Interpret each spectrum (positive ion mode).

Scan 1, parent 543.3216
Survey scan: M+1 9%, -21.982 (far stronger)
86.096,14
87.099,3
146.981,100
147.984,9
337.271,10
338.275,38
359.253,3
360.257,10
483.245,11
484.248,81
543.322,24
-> Probably LPC 18:2, C26H50NO7P, as [M+Na]+. What was isolated is the M+1 isotope of that ion. RT = 2.2 min CE 27.

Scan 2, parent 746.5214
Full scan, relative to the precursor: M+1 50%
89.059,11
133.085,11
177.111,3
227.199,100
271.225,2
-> Likely CCCCCCCCCCCC(=O)OCCOCCOCCOCCOCCOCCOCCOCCOCCOCCOCCOCCO or a close isomer (C36H72O14, [M+NH4]+). Likely class: Fatty Acyls. RT = 2.2 min CE 27.
Candidates for C36H72O14 [M+NH4]+, with the chance of each: CCCCCCCCCCCC(=O)OCCOCCOCCOCCOCCOCCOCCOCCOCCOCCOCCOCCO, p=0.71 | something else, p=0.29
Peaks: 89.059 C4H9O2+ | 133.085 C6H13O3+ | 227.199 C14H27O2+

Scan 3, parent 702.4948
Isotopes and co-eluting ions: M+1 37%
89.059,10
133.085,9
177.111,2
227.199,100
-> Likely CCCCCCCCCCCC(=O)OCCOCCOCCOCCOCCOCCOCCOCCOCCOCCOCCO or a close isomer (C34H68O13, [M+NH4]+). Likely class: Fatty Acyls. RT = 2.3 min CE 27.
Candidates for C34H68O13 [M+NH4]+, with the chance of each: CCCCCCCCCCCC(=O)OCCOCCOCCOCCOCCOCCOCCOCCOCCOCCOCCO, p=0.75 | something else, p=0.25
Peaks: 89.059 C4H9O2+ | 133.085 C6H13O3+ | 227.199 C14H27O2+

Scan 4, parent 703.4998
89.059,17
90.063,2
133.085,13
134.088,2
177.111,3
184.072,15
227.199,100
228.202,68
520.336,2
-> [M+NH4]+ of C34H68O13; a weak lead is CCCCCCCCCCCC(=O)OCCOCCOCCOCCOCCOCCOCCOCCOCCOCCOCCO or something close to it. What was isolated is the M+1 isotope of that ion. RT = 2.3 min CE 27.

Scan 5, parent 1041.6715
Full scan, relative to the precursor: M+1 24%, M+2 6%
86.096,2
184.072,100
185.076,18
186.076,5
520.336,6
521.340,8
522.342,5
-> Ion formula probably C52H101N2O14P2+. What was isolated is the M+2 isotope of that ion. RT = 2.2 min CE 27.

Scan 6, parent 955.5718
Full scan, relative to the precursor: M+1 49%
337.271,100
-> Ion formula probably C46H89N2O14P2+. Likely class: Glycerophospholipids. RT = 2.4 min CE 27.
Peaks: 337.271 C21H37O3+

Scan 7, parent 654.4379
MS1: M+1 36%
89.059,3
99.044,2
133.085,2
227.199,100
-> Likely formula C32H60O12 ([M+NH4]+, ion C32H64NO12+). RT = 2.3 min CE 27.
Candidates for C32H60O12 [M+NH4]+, with the chance of each: CCCCCCCCCCCC(=O)OCCOCCOCCOCCOCCOCCOCCOC(=O)CCCCC(=O)O, p=0.10 | CCCCCCCCCCCC(=O)OCCOCCOCCOCCOCCOCCOCCOC1COC2C(O)COC12 (in silico), p=0.03 | something else, p=0.87
Peaks: 227.199 C14H27O2+

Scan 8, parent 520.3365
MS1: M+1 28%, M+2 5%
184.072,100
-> Probably LPC 18:2, C26H50NO7P, as [M+H]+. RT = 2.4 min CE 27.
Peaks: 184.072 C5H15NO4P+

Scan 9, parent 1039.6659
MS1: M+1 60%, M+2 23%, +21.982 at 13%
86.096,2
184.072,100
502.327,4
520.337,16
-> Ion formula probably C52H101N2O14P2+. Likely class: Glycerophospholipids. RT = 2.2 min CE 27.
Peaks: 184.072 C5H15NO4P+

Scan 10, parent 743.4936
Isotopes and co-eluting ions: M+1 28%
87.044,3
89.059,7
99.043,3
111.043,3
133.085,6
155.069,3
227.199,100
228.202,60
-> Likely formula C36H68O14 ([M+NH4]+, ion C36H72NO14+). What was isolated is the M+1 isotope of that ion. RT = 2.2 min CE 27.

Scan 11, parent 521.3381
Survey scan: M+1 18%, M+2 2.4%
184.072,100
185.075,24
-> Ranked ion formulas (unconfirmed): C25H50N2O7P+ (score 0.10, explains 93%). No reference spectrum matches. RT = 2.4 min CE 27.

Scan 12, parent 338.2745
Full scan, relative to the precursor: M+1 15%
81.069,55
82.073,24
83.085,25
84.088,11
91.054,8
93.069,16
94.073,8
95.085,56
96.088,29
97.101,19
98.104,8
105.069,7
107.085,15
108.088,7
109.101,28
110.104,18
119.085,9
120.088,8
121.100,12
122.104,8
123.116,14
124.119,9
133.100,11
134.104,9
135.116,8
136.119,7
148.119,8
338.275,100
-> Small ions: 135.116 C10H15+, 133.100 C10H13+, 123.116 C9H15+, 121.100 C9H13+, 119.085 C9H11+, 109.101 C8H13+, 107.085 C8H11+, 105.069 C8H9+, 97.101 C7H13+, 95.085 C7H11+, 93.069 C7H9+, 91.054 C7H7+, 83.085 C6H11+, 81.069 C6H9+. Formula: undetermined. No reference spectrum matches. RT = 2.4 min CE 27.

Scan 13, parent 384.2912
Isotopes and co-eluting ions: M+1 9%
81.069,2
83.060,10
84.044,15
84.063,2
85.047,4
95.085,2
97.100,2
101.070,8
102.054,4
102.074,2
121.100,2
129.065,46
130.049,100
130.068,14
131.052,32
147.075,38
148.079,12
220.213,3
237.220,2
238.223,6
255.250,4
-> Small ions: 147.075 C5H11N2O3+, 130.049 C5H8NO3+, 129.065 C5H9N2O2+, 101.070 C4H9N2O+, 84.044 C4H6NO+, 83.060 C4H7N2+. Formula: undetermined. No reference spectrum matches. RT = 2.2 min CE 27.

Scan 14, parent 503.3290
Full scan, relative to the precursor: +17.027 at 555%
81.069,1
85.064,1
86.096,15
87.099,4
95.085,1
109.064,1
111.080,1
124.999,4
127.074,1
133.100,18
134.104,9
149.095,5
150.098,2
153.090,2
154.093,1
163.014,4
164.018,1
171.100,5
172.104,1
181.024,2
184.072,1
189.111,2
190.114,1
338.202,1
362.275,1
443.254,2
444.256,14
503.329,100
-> Small ions: 133.100 C10H13+, 95.085 C7H11+, 86.096 C5H12N+, 81.069 C6H9+. Formula: undetermined. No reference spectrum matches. RT = 2.3 min CE 27.

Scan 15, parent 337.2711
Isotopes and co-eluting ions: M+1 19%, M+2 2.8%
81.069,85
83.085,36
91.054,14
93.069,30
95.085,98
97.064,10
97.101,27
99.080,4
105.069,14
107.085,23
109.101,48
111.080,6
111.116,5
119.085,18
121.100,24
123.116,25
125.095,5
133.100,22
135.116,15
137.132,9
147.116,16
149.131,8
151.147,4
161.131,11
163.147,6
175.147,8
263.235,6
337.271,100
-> A weak lead: MG 18:2, C21H38O4, [M+H-H2O]+. RT = 2.4 min CE 27.
Peaks: 81.069 C6H9+ | 83.085 C6H11+ | 91.054 C7H7+ | 93.069 C7H9+ | 95.085 C7H11+ | 97.064 C6H9O+ | 97.101 C7H13+ | 99.080 C6H11O+ | 105.069 C8H9+ | 107.085 C8H11+ | 109.101 C8H13+ | 111.080 C7H11O+ | 111.116 C8H15+ | 119.085 C9H11+ | 121.100 C9H13+ | 123.116 C9H15+ | 125.095 C8H13O+ | 133.100 C10H13+ | 135.116 C10H15+ | 137.132 C10H17+ | 147.116 C11H15+ | 149.131 C11H17+ | 151.147 C11H19+ | 161.131 C12H17+ | 163.147 C12H19+ | 175.147 C13H19+ | 263.235 C18H31O+ | 337.271 precursor

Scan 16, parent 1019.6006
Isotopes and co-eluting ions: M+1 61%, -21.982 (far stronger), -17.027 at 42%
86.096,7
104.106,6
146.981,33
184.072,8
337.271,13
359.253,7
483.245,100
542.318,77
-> Small ions: 104.106 C5H14NO+, 86.096 C5H12N+. Formula: undetermined. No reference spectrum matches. RT = 2.4 min CE 27.

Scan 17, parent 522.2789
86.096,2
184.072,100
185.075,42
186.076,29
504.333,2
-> A weak lead: LPS 18:2, C24H44NO9P, [M+H]+. A better scan would help confirm this. The spectrum may be mixed. RT = 2.3 min CE 27.
Peaks: 184.072 C5H15NO4P+

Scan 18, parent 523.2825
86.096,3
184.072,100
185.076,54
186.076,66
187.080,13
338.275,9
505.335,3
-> Ion formula probably C24H45NO9P+. What was isolated is the M+1 isotope of that ion. The spectrum may be mixed. RT = 2.2 min CE 27.

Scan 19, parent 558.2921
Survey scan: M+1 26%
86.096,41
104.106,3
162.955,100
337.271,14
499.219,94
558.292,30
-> Likely formula C26H50NO7P ([M+K]+, ion C26H50KNO7P+). RT = 2.2 min CE 27.
Peaks: 86.096 C5H12N+ | 162.955 C2H5KO4P+ | 337.271 C21H37O3+ | 499.219 C23H41KO7P+ | 558.292 precursor

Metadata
Organism: Helicoverpa armigera
Instrument: Thermo Fusion Tribrid Orbitrap
Study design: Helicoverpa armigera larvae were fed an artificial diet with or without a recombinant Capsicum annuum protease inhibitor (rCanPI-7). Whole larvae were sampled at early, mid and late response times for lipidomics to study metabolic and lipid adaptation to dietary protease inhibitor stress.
Run details: medium: artificial diet; material: whole larvae; method: positive mode; treatment: artificial diet with rCanPI-7 protease inhibitor; time: late response (48 h)
Project: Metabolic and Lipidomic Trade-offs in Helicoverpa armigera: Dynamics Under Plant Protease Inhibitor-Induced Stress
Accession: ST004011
